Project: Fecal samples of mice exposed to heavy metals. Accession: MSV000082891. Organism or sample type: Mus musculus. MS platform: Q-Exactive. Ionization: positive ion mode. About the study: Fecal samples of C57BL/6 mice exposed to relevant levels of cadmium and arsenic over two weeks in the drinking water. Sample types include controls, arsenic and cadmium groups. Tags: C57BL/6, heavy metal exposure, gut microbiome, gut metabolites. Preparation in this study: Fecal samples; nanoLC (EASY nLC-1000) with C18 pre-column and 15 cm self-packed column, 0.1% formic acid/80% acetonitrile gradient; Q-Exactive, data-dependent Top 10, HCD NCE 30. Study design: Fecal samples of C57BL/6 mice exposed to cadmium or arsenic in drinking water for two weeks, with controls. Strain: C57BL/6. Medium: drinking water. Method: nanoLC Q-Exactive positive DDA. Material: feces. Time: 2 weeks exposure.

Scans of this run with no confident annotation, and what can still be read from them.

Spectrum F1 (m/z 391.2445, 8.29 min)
strong (>30%): 391.2440 [C18H35N2O7+ precursor] 280.1658 243.1088 227.1026 209.0922 [C10H13N2O3+] 173.1285 [C8H17N2O2+] 130.0864 [C6H12NO2+] 110.0716 74.0607 [C3H8NO+] 72.0815 [C4H10N+] 70.0658 [C4H8N+]
medium (5-30%): 340.1617 331.2229 [C16H31N2O5+ (C2H4O2 lost)] 322.1511 308.1607 238.1551 235.1190 [C10H19O6+] 225.0983 [C8H17O7+] 201.1236 [C9H17N2O3+] 149.0234 [C8H5O3+] 144.0656 [C6H10NO3+] 138.0663 129.1024 [C6H13N2O+] 126.0551 [C6H8NO2+] 116.0709 [C5H10NO2+] 98.0605 [C5H8NO+] 86.0970 [C5H12N+] 84.0813 [C5H10N+]
Interpretation: Likely formula C18H34N2O7 ([M+H]+, ion C18H35N2O7+). Class: Carboxylic acids and derivatives. This scan alone may not settle the call. (p = 0.89)

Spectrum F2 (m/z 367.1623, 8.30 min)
strong (>30%): 281.1502 [C14H21N2O4+ (C2H2N2O2 lost)]
medium (5-30%): 350.1354 [C16H20N3O6+ (NH3 lost)] 324.1563 [C15H22N3O5+ (HNCO lost)] 217.0824 [C8H13N2O5+] 136.0762 [C8H10NO+] 129.1027 [C6H13N2O+] 116.0711 [C5H10NO2+] 88.0400 [C3H6NO2+] 86.0972 [C5H12N+] 84.0815 [C5H10N+] 84.0451 [C4H6NO+] 72.0816 [C4H10N+] 70.0660 [C4H8N+]
weak (<5%): 282.1538 181.0616 [C8H9N2O3+] 156.0771 147.0921 [C9H11N2+] 130.0867 120.0813 110.0718 [C5H8N3+] 102.0556 [C4H8NO2+]
Interpretation: Best ion formula, uncertain: C16H23N4O6+. (p = 0.81)

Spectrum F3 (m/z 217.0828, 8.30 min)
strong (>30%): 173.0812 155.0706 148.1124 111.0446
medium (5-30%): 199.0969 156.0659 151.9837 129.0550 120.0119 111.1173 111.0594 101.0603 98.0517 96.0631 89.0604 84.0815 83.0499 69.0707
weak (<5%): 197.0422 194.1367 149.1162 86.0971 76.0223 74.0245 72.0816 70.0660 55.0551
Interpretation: Best ion formula, uncertain: C8H13N2O5+. The call may need more than this one scan.

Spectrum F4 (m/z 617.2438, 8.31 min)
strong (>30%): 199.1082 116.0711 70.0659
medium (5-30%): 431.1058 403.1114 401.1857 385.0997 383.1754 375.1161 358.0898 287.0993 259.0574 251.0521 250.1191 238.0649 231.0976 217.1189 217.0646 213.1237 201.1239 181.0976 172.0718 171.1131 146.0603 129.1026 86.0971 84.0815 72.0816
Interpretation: Low-mass fragments fit 172.0718 C6H10N3O3+, 116.0711 C5H10NO2+, 86.0971 C5H12N+, 84.0815 C5H10N+, 72.0816 C4H10N+, 70.0659 C4H8N+. Often a marker: 86.0971 (leucine or isoleucine immonium), 70.0659 (proline immonium); isomers are possible.

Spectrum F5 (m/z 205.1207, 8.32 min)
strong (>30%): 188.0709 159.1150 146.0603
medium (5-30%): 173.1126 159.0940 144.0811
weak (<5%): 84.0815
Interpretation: Best ion formula, uncertain: C9H13N6+. May be an in-source fragment. Some main peaks are unassigned, so the spectrum may be mixed.

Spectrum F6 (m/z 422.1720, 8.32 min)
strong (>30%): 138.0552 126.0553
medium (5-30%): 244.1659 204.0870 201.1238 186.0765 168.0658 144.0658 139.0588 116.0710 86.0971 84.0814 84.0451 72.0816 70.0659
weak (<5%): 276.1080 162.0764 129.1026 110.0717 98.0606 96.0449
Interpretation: Ranked ion formulas (unconfirmed): C23H24N3O5+ 0.56. Top candidate: [M+H]+ of C23H23N3O5. If C23H24N3O5+: assigned ions: 204.0870 C8H14NO5+, 201.1238 C9H17N2O3+, 186.0765 C8H12NO4+, 168.0658 C8H10NO3+, 162.0764 C6H12NO4+, 144.0658 C6H10NO3+, 138.0552 C7H8NO2+, 129.1026 C6H13N2O+, 126.0553 C6H8NO2+, 116.0710 C5H10NO2+, 98.0606 C5H8NO+, 96.0449 C5H6NO+, 86.0971 C5H12N+, 84.0814 C5H10N+, 84.0451 C4H6NO+, 72.0816 C4H10N+, 70.0659 C4H8N+.

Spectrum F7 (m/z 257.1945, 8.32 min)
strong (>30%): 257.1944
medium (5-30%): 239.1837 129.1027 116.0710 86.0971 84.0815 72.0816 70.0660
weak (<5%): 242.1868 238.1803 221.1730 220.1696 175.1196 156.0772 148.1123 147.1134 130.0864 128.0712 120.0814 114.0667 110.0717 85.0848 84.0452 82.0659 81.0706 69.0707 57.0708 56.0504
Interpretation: The ion at 129.1027 would be the monomer if this is a proton-bound dimer. Losses from the precursor: H2O to 239.1837, 2 H2O to 221.1730. Low-mass fragments fit 147.1134 C6H15N2O2+, 86.0971 C5H12N+, 81.0706 C6H9+, 72.0816 C4H10N+, 69.0707 C5H9+, 57.0708 C4H9+, 56.0504 C3H6N+. Often a marker: 86.0971 (leucine or isoleucine immonium); isomers are possible.

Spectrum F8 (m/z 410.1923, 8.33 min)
strong (>30%): 265.1188 [C13H17N2O4+] 201.1431 200.1398 [C9H18N3O2+] 136.0760 [C8H10NO+] 129.1026 [C6H13N2O+] 116.0710 [C5H10NO2+] 86.0971 [C5H12N+] 84.0815 [C5H10N+] 70.0660 [C4H8N+]
medium (5-30%): 293.1142 [C14H17N2O5+] 280.1548 [C15H22NO4+] 229.1184 [C10H17N2O4+] 213.1237 [C10H17N2O3+] 202.0865 [C12H12NO2+] 201.1238 [C9H17N2O3+] 183.1133 [C9H15N2O2+] 177.0551 [C10H9O3+] 156.0770 [C6H10N3O2+] 155.1181 [C8H15N2O+] 141.1025 [C7H13N2O+] 130.0866 [C6H12NO2+] 110.0718 [C5H8N3+] 102.0555 [C4H8NO2+] 88.0400 [C3H6NO2+] 87.1003 84.0451 [C4H6NO+] 74.0609 [C3H8NO+] 72.0816 [C4H10N+]
Interpretation: Tentatively Glu-Tyr-Val, CC(C)C(NC(=O)C(Cc1ccc(O)cc1)NC(=O)C(N)CCC(=O)O)C(=O)O or a related isomer (C19H27N3O7, [M+H]+). (p = 0.51).
Ranked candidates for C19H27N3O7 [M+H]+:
14% Tyr-Glu-Val, CC(C)C(NC(=O)C(CCC(=O)O)NC(=O)C(N)Cc1ccc(O)cc1)C(=O)O
5% Glu-Tyr-Val, CC(C)C(NC(=O)C(Cc1ccc(O)cc1)NC(=O)C(N)CCC(=O)O)C(=O)O
81% other

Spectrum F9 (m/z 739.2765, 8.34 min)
strong (>30%): 489.1777 375.1336 290.0816 258.1091 [C10H16N3O5+] 216.0985 [C8H14N3O4+] 203.1032 [C8H15N2O4+] 185.0926 175.1081 [C7H15N2O3+] 87.0560 [C3H7N2O+] 74.0609 [C3H8NO+]
medium (5-30%): 507.1897 357.1236 347.1390 317.1465 299.1359 292.0963 292.0434 267.0842 240.0985 [C10H14N3O4+] 233.0962 218.0599 216.0444 161.0383 [C5H9N2O2S+] 157.0975 [C7H13N2O2+] 130.0866 [C6H12NO2+] 129.0663 [C5H9N2O2+] 86.0971 [C5H12N+] 84.0451 [C4H6NO+]
Interpretation: Likely formula C27H46N8O12S2 ([M+H]+, ion C27H47N8O12S2+). (p = 0.73)

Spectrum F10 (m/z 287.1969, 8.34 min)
strong (>30%): 287.1971 [C14H27N2O4+ precursor] 270.1702 [C14H24NO4+ (NH3 lost)] 269.1865 [C14H25N2O3+ (H2O lost)] 251.1758 [C14H23N2O2+ (2 H2O lost)] 72.0816 [C4H10N+]
medium (5-30%): 252.1586 241.1914 [C13H25N2O2+ (CH2O2 lost)] 234.1489 [C14H20NO2+ (2 H2O + NH3 lost)] 233.1654 [C14H21N2O+ (3 H2O lost)] 224.1648 [C13H22NO2+ (CH5NO2 lost)] 223.1808 [C13H23N2O+ (CH2O2 + H2O lost)] 143.1182 [C7H15N2O+] 129.1026 [C6H13N2O+] 120.0813 [C8H10N+] 116.0710 [C5H10NO2+] 111.1173 [C8H15+] 86.0971 [C5H12N+] 84.0815 [C5H10N+] 70.0660 [C4H8N+]
weak (<5%): 130.0866 [C6H12NO2+] 117.0748 115.0871 [C5H11N2O+] 110.0718 109.1016 [C8H13+] 98.0606 [C5H8NO+] 88.0399 [C3H6NO2+] 73.0656 [C4H9O+] 69.0707 [C5H9+]
Interpretation: Tentatively the lipid FA 10:2;O3 amide of putrescine (C14H26N2O4, [M+H]+). (p = 0.74)

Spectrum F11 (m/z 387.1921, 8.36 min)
strong (>30%): 387.1923 [C21H27N2O5+ precursor] 222.0765 [C11H12NO4+] 208.0610 [C10H10NO4+] 162.0553 [C9H8NO2+] 121.0652 [C8H9O+] 116.0711 [C5H10NO2+] 107.0497 [C7H7O+] 86.0971 [C5H12N+] 60.0817 [C3H10N+]
medium (5-30%): 328.1188 [C18H18NO5+ (C3H9N lost)] 300.1239 [C17H18NO4+ (C4H9NO lost)] 286.1087 [C16H16NO4+] 180.0659 [C9H10NO3+] 159.0770 [C6H11N2O3+] 147.0444 [C9H7O2+] 143.1184 [C7H15N2O+] 136.0760 [C8H10NO+] 132.1024 [C6H14NO2+] 130.0866 [C6H12NO2+] 129.1027 [C6H13N2O+] 110.0718 102.0556 [C4H8NO2+] 88.0400 [C3H6NO2+] 84.0815 [C5H10N+] 84.0451 [C4H6NO+] 74.0608 [C3H8NO+] 72.0816 [C4H10N+] 70.0660 [C4H8N+]
Interpretation: Likely formula C21H27N2O5 ([M]+, ion C21H27N2O5+). (p = 0.90).
Ranked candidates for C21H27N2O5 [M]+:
22% C[N+](C)(C)C(Cc1ccc(O)cc1)C(=O)NC(Cc1ccc(O)cc1)C(=O)O (in silico)
78% other

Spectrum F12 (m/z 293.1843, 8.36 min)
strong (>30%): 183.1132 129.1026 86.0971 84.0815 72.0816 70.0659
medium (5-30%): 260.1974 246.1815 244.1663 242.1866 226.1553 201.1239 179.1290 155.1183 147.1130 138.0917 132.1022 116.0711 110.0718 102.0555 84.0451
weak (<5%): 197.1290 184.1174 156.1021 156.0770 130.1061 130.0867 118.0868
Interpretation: Low-mass fragments fit 147.1130 C6H15N2O2+, 116.0711 C5H10NO2+, 102.0555 C4H8NO2+, 86.0971 C5H12N+, 84.0815 C5H10N+, 84.0451 C4H6NO+, 72.0816 C4H10N+, 70.0659 C4H8N+. Often a marker: 86.0971 (leucine or isoleucine immonium), 84.0815 (lysine or pipecolate immonium), 84.0451 (glutamate or glutamine fragment); isomers are possible.

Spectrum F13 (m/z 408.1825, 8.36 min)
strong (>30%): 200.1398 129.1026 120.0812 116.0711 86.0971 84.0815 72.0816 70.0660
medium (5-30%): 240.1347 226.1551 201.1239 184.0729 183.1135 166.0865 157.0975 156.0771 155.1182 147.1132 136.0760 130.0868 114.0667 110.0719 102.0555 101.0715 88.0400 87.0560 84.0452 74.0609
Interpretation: Low-mass fragments fit 156.0771 C6H10N3O2+, 147.1132 C6H15N2O2+, 130.0868 C6H12NO2+, 120.0812 C8H10N+, 116.0711 C5H10NO2+, 114.0667 C4H8N3O+, 110.0719 C5H8N3+, 102.0555 C4H8NO2+, 101.0715 C4H9N2O+, 88.0400 C3H6NO2+, 87.0560 C3H7N2O+, 86.0971 C5H12N+, 84.0815 C5H10N+, 84.0452 C4H6NO+, 74.0609 C3H8NO+, 72.0816 C4H10N+, 70.0660 C4H8N+. Often a marker: 120.0812 (phenylalanine immonium), 110.0719 (histidine immonium), 84.0815 (lysine or pipecolate immonium); isomers are possible.

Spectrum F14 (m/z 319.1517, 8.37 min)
strong (>30%): 319.1526 [C14H19N6O3+ precursor] 302.1258 [C14H16N5O3+ (NH3 lost)] 277.1302 [C13H17N4O3+ (CH2N2 lost)] 120.0813 [C8H10N+]
medium (5-30%): 259.1198 [C13H15N4O2+ (CH4N2O lost)] 166.0866 [C9H12NO2+] 156.0770 [C6H10N3O2+] 130.0868 [C6H12NO2+] 129.1027 [C6H13N2O+] 116.0711 [C5H10NO2+] 110.0719 [C5H8N3+] 86.0972 [C5H12N+] 84.0815 [C5H10N+] 84.0451 [C4H6NO+] 72.0816 [C4H10N+] 70.0660 [C4H8N+]
weak (<5%): 284.1138 233.1410 201.1235 136.0761 [C8H10NO+] 114.0667 113.0602 102.0556 88.0400 [C3H6NO2+] 74.0609
Interpretation: Best ion formula, uncertain: C14H19N6O3+. This scan alone may not settle the call. (p = 0.75)

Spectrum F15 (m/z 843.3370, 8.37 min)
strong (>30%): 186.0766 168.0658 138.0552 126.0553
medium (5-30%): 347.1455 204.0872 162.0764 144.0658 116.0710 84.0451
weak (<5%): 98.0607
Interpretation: Low-mass fragments fit 144.0658 C6H10NO3+, 116.0710 C5H10NO2+, 84.0451 C4H6NO+.
